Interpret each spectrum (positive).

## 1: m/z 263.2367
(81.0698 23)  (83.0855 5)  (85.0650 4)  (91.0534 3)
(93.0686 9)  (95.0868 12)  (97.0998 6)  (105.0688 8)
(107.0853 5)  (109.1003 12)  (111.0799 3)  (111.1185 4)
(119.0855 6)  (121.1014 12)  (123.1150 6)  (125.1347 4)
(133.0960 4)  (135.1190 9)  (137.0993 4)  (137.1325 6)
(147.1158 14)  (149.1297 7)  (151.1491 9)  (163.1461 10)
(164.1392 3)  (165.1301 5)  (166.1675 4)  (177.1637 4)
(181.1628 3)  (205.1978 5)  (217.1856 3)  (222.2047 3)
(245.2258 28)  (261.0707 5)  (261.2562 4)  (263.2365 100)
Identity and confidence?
The ion is C18H31O+. A better scan would help confirm this. Elutes at 7.2 min.
Peak assignments: 263.2365 = C18H31O+ (precursor) | 245.2258 = C18H29+ loss of H2O | 177.1637 = C13H21+ loss of C5H10O | 147.1158 = C11H15+ | 137.1325 = C10H17+ | 121.1014 = C9H13+ | 119.0855 = C9H11+ | 111.0799 = C7H11O+ | 109.1003 = C8H13+ | 107.0853 = C8H11+ | 105.0688 = C8H9+ | 91.0534 = C7H7+ | 85.0650 = C5H9O+ | 83.0855 = C6H11+ | 81.0698 = C6H9+

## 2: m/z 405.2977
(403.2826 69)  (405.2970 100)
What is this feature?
The ion is C23H42NaO4+. Another ion of the same compound would help confirm this. Elutes at 7.2 min.

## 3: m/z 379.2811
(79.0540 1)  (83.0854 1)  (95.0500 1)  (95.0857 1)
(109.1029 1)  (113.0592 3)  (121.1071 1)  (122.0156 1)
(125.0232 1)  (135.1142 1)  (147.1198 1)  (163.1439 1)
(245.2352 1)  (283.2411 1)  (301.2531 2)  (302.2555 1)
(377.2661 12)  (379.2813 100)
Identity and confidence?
Ion formula probably C21H40NaO4+. Elutes at 7.2 min.

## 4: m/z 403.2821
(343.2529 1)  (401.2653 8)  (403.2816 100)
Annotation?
Ion formula probably C23H40NaO4+. A better scan would help confirm this. Elutes at 7.2 min.

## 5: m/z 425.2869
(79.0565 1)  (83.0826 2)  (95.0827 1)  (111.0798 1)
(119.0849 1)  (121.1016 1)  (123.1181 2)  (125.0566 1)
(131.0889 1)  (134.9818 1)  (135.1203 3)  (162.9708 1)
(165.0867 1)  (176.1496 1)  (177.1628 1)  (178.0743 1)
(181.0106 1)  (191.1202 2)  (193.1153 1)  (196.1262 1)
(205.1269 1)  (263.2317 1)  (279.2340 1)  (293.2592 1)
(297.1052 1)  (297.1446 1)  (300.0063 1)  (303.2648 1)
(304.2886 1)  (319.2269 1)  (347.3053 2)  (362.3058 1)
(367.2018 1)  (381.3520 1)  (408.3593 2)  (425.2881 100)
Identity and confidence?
Ion formula probably C22H42NaO6+. A better scan would help confirm this. Elutes at 7.3 min.

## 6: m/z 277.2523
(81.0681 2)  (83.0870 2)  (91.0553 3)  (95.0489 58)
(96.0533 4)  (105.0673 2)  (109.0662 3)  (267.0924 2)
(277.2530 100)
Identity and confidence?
The ion is C19H33O+. A better scan would help confirm this. Elutes at 7.3 min.
Peak assignments: 277.2530 = C19H33O+ (precursor) | 95.0489 = C6H7O+

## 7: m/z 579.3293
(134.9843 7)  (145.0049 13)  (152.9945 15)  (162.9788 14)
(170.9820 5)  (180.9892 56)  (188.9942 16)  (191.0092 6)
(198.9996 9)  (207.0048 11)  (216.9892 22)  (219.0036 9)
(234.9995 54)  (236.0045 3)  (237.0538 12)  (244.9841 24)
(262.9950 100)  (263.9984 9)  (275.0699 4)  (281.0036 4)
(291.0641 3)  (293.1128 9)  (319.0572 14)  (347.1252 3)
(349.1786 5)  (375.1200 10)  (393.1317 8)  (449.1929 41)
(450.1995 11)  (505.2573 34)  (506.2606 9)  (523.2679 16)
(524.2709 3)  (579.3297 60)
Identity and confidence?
Ion formula probably C28H52O10P+. Elutes at 7.3 min.
Peak assignments: 579.3297 = C28H52O10P+ (precursor) | 450.1995 = C20H35O9P+• | 449.1929 = C20H34O9P+ | 262.9950 = C8H8O8P+ | 244.9841 = C8H6O7P+ | 237.0538 = C15H9O3+ | 234.9995 = C7H8O7P+ | 216.9892 = C7H6O6P+ | 207.0048 = C6H8O6P+ | 198.9996 = C4H8O7P+ | 191.0092 = C6H8O5P+ | 188.9942 = C6H6O5P+ | 180.9892 = C4H6O6P+ | 162.9788 = C4H4O5P+ | 152.9945 = C3H6O5P+ | 145.0049 = C5H6O3P+ | 134.9843 = C3H4O4P+

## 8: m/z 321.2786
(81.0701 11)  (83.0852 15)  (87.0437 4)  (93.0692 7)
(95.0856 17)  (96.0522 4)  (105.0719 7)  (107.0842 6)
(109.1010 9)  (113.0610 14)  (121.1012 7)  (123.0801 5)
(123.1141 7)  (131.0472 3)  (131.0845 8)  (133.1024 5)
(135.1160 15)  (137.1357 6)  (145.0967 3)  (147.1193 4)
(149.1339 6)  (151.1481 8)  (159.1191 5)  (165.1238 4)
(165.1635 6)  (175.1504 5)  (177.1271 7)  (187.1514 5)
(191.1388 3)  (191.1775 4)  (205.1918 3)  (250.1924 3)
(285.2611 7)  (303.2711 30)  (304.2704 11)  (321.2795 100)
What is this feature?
The ion is C21H37O2+. Elutes at 7.3 min.

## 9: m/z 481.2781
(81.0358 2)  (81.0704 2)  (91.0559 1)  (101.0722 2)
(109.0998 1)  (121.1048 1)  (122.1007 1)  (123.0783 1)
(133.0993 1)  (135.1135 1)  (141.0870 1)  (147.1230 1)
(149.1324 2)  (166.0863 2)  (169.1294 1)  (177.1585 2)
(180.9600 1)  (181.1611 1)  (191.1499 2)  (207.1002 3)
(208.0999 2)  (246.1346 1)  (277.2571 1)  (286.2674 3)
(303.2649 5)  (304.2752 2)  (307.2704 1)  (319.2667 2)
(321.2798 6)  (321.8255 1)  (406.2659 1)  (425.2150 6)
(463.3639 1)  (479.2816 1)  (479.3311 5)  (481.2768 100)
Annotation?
Ion formula probably C24H42NaO8+. Another ion of the same compound would help confirm this. Elutes at 7.3 min.

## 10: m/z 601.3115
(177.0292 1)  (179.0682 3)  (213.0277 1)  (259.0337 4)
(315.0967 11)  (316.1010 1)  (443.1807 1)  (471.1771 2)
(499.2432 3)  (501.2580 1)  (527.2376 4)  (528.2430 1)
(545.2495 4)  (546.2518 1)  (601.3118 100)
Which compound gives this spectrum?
Likely formula C28H51O10P ([M+Na]+, ion C28H51NaO10P+). Elutes at 7.4 min.
Peak assignments: 601.3118 = C28H51NaO10P+ (precursor) | 545.2495 = C24H43NaO10P+ loss of C4H8 | 527.2376 = C24H41NaO9P+ loss of C4H10O | 501.2580 = C23H43NaO8P+ | 443.1807 = C19H33NaO8P+ | 315.0967 = C12H21NaO6P+ | 259.0337 = C8H13NaO6P+ | 213.0277 = C7H11NaO4P+ | 179.0682 = C8H12NaO3+ | 177.0292 = C4H11NaO4P+

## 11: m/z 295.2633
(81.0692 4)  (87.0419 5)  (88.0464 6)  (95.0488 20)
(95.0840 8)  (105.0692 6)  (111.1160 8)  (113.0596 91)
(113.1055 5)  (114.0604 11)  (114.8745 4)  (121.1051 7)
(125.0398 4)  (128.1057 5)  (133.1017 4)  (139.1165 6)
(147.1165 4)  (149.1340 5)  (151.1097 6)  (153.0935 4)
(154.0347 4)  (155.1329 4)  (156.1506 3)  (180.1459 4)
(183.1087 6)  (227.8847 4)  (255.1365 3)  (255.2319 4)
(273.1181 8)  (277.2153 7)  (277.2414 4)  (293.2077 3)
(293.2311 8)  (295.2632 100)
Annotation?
Likely formula C19H34O2 ([M+H]+, ion C19H35O2+). Elutes at 7.4 min.
Peak assignments: 295.2632 = C19H35O2+ (precursor) | 255.2319 = C16H31O2+ loss of C3H4 | 133.1017 = C10H13+ | 113.0596 = C6H9O2+ | 111.1160 = C8H15+ | 105.0692 = C8H9+ | 95.0488 = C6H7O+ | 81.0692 = C6H9+

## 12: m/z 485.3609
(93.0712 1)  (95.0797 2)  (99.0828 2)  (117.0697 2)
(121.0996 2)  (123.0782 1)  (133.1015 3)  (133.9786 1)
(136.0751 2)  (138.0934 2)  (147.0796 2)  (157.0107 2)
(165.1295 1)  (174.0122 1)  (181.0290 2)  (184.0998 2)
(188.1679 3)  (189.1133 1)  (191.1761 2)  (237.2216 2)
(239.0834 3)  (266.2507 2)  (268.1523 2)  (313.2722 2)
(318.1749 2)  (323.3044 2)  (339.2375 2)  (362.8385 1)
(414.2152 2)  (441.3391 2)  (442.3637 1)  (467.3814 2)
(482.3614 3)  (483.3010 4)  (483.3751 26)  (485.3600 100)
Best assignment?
Ion formula probably C31H49O4+. A better scan would help confirm this. Elutes at 7.4 min.

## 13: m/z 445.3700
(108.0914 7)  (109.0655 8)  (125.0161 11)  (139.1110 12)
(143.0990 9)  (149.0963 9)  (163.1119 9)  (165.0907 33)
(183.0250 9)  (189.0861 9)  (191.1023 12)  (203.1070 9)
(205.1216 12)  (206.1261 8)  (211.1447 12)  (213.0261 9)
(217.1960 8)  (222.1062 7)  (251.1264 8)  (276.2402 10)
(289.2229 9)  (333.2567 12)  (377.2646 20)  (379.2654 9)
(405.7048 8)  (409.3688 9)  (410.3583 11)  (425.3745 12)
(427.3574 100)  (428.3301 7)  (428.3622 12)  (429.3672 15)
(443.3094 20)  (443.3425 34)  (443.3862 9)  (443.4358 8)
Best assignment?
Low-mass fragments fit 163.1119 C11H15O+, 149.0963 C10H13O+. Formula: undetermined. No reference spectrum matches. Elutes at 7.4 min.

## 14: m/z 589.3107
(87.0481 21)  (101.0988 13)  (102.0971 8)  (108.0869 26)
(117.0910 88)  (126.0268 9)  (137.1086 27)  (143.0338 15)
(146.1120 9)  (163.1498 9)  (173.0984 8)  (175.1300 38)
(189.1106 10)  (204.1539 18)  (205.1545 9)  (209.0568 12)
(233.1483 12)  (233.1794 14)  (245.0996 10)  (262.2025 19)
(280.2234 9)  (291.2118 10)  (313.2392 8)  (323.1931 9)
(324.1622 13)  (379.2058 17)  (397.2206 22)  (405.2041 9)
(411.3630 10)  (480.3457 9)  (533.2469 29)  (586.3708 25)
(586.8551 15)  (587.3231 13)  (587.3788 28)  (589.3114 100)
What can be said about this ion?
Mass differences fit C4H8 to 533.2469. Low-mass fragments fit 143.0338 C6H7O4+, 117.0910 C6H13O2+. Formula: undetermined. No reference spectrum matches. Elutes at 7.4 min.

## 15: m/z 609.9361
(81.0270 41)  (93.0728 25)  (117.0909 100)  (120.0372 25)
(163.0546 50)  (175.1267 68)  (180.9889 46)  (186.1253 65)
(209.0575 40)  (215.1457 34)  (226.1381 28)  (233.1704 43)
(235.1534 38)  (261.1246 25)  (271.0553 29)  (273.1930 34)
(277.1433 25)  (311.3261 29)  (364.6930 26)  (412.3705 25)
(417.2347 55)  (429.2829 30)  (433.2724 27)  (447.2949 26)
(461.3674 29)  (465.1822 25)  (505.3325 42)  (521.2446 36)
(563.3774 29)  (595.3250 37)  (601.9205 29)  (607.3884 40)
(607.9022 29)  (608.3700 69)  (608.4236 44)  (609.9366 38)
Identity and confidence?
Low-mass fragments fit 163.0546 C13H7+, 117.0909 C6H13O2+. Formula: undetermined. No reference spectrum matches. Elutes at 7.5 min.

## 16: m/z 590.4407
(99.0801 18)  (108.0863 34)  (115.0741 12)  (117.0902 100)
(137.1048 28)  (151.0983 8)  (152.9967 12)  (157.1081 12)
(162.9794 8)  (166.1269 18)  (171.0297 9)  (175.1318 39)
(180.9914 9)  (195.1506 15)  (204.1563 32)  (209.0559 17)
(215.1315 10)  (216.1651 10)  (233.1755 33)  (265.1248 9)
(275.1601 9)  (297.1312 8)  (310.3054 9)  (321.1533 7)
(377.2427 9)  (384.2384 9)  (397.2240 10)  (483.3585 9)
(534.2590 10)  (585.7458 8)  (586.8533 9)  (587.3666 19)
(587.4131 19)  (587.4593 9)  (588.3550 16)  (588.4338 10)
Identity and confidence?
Ion formula probably C35H60NO6+. Elutes at 7.5 min.

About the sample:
Source: Homo sapiens
Mass spectrometer: maXis
Preparation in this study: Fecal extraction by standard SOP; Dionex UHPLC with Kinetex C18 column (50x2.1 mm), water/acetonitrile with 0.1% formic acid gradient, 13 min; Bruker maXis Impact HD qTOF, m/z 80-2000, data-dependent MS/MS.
Run details: material: feces
Dataset: Danone fermentation study
